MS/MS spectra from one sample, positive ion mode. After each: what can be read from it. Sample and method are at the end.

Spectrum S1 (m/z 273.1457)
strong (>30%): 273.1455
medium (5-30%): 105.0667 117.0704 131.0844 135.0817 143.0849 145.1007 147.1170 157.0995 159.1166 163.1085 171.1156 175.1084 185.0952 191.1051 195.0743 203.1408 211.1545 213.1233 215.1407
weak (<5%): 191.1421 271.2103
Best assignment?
Ion formula probably C15H22NaO3+. It comes off at 4.1 min.
Fragment ions: 117.0704 = C9H9+; 131.0844 = C10H11+; 143.0849 = C11H11+; 145.1007 = C11H13+; 147.1170 = C11H15+; 159.1166 = C12H15+; 163.1085 = C9H16NaO+; 171.1156 = C13H15+; 175.1084 = C10H16NaO+; 185.0952 = C13H13O+; 191.1051 = C10H16NaO2+; 191.1421 = C13H19O+; 203.1408 = C12H20NaO+; 215.1407 = C13H20NaO+; 273.1455 = precursor

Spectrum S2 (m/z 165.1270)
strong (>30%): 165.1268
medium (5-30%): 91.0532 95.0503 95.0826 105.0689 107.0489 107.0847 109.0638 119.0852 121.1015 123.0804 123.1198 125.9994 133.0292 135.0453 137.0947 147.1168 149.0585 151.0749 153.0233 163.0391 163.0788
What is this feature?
Likely formula C11H16O ([M+H]+, ion C11H17O+). It comes off at 4.0 min.

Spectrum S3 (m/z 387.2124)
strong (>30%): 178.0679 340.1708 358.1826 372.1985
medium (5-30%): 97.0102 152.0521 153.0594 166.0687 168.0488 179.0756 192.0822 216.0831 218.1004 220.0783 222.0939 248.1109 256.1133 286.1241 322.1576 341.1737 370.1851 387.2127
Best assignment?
Formula candidates: C22H31N2O2S+ (84% of fragment height). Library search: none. It comes off at 4.3 min.

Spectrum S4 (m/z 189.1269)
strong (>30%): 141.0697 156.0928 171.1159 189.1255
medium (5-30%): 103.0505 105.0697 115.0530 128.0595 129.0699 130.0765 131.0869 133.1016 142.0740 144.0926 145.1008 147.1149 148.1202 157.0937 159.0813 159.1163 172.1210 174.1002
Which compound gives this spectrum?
Mass differences fit H2O to 171.1159, CH2O to 159.1163, C2H2O to 147.1149. Formula candidates: C13H17O+ (58% of fragment height). If C13H17O+: fragments: 171.1159 C13H15+, 159.1163 C12H15+, 159.0813 C11H11O+, 145.1008 C11H13+, 141.0697 C11H9+, 133.1016 C10H13+, 129.0699 C10H9+, 105.0697 C8H9+. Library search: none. It comes off at 4.1 min.

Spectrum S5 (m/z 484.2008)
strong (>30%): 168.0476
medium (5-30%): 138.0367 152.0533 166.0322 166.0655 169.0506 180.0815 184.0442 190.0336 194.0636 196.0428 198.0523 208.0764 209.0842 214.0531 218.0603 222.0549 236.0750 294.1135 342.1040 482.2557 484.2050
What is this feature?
Formula candidates: C23H34NO8S+ (91% of fragment height). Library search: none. It comes off at 4.1 min.

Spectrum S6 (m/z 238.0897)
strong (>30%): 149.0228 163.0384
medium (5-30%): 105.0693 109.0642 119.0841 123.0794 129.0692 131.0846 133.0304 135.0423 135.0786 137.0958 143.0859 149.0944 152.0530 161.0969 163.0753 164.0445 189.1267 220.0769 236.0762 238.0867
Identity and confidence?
Low-mass fragments fit 143.0859 C11H11+, 129.0692 C10H9+, 105.0693 C8H9+. No formula scored well. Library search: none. It comes off at 4.0 min.

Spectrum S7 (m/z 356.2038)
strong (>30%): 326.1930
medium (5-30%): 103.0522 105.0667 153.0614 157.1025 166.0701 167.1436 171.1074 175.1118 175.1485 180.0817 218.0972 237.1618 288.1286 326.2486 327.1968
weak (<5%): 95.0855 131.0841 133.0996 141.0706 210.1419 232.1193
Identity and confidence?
Mass differences fit CH2O to 326.1930. Low-mass fragments fit 167.1436 C11H19O+. No formula scored well. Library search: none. It comes off at 4.4 min.

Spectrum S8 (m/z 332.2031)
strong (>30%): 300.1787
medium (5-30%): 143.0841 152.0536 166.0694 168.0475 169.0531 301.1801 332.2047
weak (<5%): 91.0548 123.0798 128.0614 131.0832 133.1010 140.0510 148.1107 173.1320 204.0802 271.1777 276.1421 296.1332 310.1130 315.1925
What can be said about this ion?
Formula candidates: C20H30NOS+ (61% of fragment height). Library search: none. It comes off at 3.8 min.

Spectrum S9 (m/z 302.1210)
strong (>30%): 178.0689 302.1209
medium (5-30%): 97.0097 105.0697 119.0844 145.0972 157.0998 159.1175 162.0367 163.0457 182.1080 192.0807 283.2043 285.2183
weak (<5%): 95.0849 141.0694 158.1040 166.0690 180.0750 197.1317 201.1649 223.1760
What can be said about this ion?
Formula candidates: C17H20NO2S+ (68% of fragment height). If right, neutral C17H19NO2S, [M+H]+. If C17H20NO2S+: main product ions: 197.1317 C15H17+, 192.0807 C14H10N+, 178.0689 C10H12NS+, 162.0367 C9H8NS+, 159.1175 C12H15+, 141.0694 C11H9+, 119.0844 C9H11+, 105.0697 C8H9+, 97.0097 C5H5S+, 95.0849 C7H11+. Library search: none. It comes off at 4.2 min.

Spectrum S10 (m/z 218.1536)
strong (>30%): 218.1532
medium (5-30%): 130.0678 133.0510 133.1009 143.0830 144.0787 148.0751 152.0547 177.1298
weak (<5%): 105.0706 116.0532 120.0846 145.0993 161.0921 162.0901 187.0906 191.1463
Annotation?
Ion formula probably C14H20NO+. It comes off at 4.2 min.

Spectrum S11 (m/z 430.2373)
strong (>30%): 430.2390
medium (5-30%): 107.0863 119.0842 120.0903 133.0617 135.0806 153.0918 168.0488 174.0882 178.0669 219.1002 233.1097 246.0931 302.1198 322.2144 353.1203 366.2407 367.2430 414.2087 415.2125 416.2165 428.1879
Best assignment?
Low-mass fragments fit 153.0918 C9H13O2+, 107.0863 C8H11+. No formula scored well. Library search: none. It comes off at 3.9 min.

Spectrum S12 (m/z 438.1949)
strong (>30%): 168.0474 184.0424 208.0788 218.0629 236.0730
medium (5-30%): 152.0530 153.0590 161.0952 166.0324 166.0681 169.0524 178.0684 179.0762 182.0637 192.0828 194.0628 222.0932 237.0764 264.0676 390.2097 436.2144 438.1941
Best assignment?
Formula candidates: C22H32NO6S+ (97% of fragment height). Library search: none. It comes off at 4.4 min.

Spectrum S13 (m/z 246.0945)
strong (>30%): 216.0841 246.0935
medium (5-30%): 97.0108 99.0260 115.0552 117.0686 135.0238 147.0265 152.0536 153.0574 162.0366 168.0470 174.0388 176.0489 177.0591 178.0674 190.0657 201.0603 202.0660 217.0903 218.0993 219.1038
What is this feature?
Ion formula probably C14H16NOS+. It comes off at 4.2 min.
Fragment ions: 97.0108 = C5H5S+; 99.0260 = C5H7S+; 115.0552 = C9H7+; 147.0265 = C9H7S+; 162.0366 = C9H8NS+; 178.0674 = C10H12NS+; 201.0603 = C12H11NS+•; 216.0841 = C13H14NS+; 218.0993 = C13H16NS+; 246.0935 = precursor

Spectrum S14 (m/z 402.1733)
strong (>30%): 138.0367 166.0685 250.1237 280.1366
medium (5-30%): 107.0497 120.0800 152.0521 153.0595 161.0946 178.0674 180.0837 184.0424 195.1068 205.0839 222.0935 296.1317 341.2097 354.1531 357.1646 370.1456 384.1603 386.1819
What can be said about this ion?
Mass differences fit H2O to 384.1603, CH4O to 370.1456. Formula candidates: C22H28NO4S+ (83% of fragment height). If right, neutral C22H27NO4S, [M+H]+. If C22H28NO4S+: fragment formulas: 384.1603 C22H26NO3S+, 370.1456 C21H24NO3S+, 354.1531 C21H24NO2S+, 296.1317 C15H22NO3S+, 280.1366 C15H22NO2S+, 250.1237 C17H16NO+, 222.0935 C12H16NOS+, 184.0424 C8H10NO2S+, 180.0837 C10H14NS+, 178.0674 C10H12NS+, 138.0367 C7H8NS+, 120.0800 C8H10N+, 107.0497 C7H7O+. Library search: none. It comes off at 4.6 min.

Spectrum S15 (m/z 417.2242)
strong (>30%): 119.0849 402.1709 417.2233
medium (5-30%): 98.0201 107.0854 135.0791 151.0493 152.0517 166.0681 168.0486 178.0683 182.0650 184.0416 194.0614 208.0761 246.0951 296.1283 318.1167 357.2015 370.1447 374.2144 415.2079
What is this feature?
Ion formula C22H34NaO6+; adduct and structure open. A better scan would help confirm this. It comes off at 3.8 min.

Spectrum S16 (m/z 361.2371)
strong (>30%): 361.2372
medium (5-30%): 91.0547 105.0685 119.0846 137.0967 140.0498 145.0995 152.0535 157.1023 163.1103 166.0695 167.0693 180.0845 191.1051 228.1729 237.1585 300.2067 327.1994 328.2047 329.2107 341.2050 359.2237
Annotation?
Ion formula probably C22H33O4+. A better scan would help confirm this. It comes off at 4.3 min.

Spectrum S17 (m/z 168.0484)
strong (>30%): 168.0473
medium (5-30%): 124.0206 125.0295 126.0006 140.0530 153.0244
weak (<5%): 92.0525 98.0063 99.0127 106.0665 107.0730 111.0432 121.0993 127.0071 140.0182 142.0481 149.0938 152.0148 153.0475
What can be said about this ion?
Likely formula C8H9NOS ([M+H]+, ion C8H10NOS+). Class: Azoles. It comes off at 4.0 min.
Fragment ions: 98.0063 = C4H4NS+; 107.0730 = C7H9N+•; 124.0206 = C6H6NS+; 125.0295 = C6H7NS+•; 126.0006 = C5H4NOS+; 140.0530 = C7H10NS+; 153.0244 = C7H7NOS+•
Candidates for C8H9NOS [M+H]+, with the chance of each: 2-(2-methylcyclopropyl)-1,3-thiazole-5-carbaldehyde, CC1CC1c1ncc(C=O)s1 0.09; 2-(2-methylcyclopropyl)-1,3-thiazole-4-carbaldehyde, CC1CC1c1nc(C=O)cs1 0.04; 2-(cyclopropylmethyl)-1,3-thiazole-5-carbaldehyde, O=Cc1cnc(CC2CC2)s1 0.03; not listed 0.84

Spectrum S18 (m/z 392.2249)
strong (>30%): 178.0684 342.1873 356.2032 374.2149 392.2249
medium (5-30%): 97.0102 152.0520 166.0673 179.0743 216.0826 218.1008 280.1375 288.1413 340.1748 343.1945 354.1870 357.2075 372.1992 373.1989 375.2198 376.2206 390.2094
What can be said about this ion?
Ion formula probably C22H34NO3S+. It comes off at 4.0 min.
Fragment ions: 97.0102 = C5H5S+; 178.0684 = C10H12NS+; 216.0826 = C13H14NS+; 218.1008 = C13H16NS+; 280.1375 = C15H22NO2S+; 288.1413 = C17H22NOS+; 340.1748 = C21H26NOS+; 342.1873 = C21H28NOS+; 356.2032 = C22H30NOS+; 374.2149 = C22H32NO2S+; 392.2249 = precursor

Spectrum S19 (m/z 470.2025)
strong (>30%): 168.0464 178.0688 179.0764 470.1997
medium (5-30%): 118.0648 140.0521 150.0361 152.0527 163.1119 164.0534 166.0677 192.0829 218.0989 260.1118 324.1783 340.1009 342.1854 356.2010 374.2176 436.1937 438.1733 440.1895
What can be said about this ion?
Mass differences fit CH2O to 440.1895, CH4O to 438.1733. Low-mass fragments fit 118.0648 C8H8N+. No formula scored well. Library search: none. It comes off at 4.3 min.

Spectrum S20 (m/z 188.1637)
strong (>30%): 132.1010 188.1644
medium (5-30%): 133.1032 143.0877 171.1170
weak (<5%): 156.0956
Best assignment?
Ion formula probably C10H22NO2+. It comes off at 4.5 min.
Fragment ions: 132.1010 = C6H14NO2+; 188.1644 = precursor

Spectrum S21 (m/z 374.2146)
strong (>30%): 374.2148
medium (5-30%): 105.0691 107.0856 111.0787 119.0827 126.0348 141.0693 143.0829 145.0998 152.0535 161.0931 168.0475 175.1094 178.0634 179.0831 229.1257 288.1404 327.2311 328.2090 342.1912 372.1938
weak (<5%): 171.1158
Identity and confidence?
Ion formula probably C22H32NO2S+. Possibly formed in the source. It comes off at 4.5 min.
Fragment ions: 105.0691 = C8H9+; 107.0856 = C8H11+; 141.0693 = C11H9+; 171.1158 = C13H15+; 229.1257 = C12H21O2S+; 288.1404 = C17H22NOS+; 327.2311 = C22H31O2+; 328.2090 = C21H30NS+; 374.2148 = precursor

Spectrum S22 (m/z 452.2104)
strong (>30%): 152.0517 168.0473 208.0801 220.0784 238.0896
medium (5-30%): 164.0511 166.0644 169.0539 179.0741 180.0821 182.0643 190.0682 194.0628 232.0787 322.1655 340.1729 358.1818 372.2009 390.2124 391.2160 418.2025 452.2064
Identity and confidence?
Formula candidates: C23H34NO6S+ (95% of fragment height). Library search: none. It comes off at 4.6 min.

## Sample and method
Organism or sample type: Cyanobacteria
MS platform: maXis
Project: Cyanobacteria Plate 32 33 34
MassIVE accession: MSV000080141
